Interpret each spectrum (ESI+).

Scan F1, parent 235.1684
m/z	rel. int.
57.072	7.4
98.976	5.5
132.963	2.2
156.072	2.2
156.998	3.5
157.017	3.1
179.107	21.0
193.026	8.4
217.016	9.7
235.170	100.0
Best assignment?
Best ion formula, uncertain: C15H23O2+. A better scan would help confirm this. tR 4.1 min.

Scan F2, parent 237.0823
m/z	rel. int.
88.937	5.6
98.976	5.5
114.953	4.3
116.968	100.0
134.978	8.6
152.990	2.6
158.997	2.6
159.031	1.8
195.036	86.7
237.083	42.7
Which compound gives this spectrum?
Probably not a sample metabolite as such: calcium adduct ion, CaC8H21O3S+. (p = 0.93). tR 4.1 min.

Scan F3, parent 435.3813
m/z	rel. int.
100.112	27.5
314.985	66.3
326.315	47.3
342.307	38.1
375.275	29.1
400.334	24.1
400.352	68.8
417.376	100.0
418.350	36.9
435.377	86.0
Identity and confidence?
Low-mass fragments fit 100.112 C6H14N+. tR 4.1 min.

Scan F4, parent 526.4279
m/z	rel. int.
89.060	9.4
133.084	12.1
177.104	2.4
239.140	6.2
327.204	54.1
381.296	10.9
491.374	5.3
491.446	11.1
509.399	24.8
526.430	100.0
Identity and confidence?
The ion is C27H60NO8+. A better scan would help confirm this. tR 4.2 min.

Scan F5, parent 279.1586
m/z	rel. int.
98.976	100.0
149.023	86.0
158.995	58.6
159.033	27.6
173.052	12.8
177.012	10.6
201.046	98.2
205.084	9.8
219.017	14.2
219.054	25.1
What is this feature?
Best ion formula, uncertain: C16H23O4+. May be an in-source fragment. tR 4.2 min.

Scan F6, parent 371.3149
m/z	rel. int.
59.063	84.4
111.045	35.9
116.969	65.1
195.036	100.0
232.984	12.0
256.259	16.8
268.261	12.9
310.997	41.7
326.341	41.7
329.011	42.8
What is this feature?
Best ion formula, uncertain: C22H43O4+. A better scan would help confirm this. Some main peaks are unassigned, so the spectrum may be mixed. tR 4.2 min.

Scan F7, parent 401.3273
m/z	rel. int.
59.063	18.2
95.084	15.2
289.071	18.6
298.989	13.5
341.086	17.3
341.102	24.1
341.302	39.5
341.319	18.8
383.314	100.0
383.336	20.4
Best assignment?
The ion is C23H45O5+. A better scan would help confirm this. tR 4.2 min.

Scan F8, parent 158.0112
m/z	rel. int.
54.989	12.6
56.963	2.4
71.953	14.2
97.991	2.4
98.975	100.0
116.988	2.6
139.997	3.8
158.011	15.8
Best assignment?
Likely inorganic or metal-containing ion. (p = 0.80). tR 4.3 min.

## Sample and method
Sample origin: Homo sapiens
Material: fasted plasma
Method: positive mode QTOF
Clinical group: healthy control
Study: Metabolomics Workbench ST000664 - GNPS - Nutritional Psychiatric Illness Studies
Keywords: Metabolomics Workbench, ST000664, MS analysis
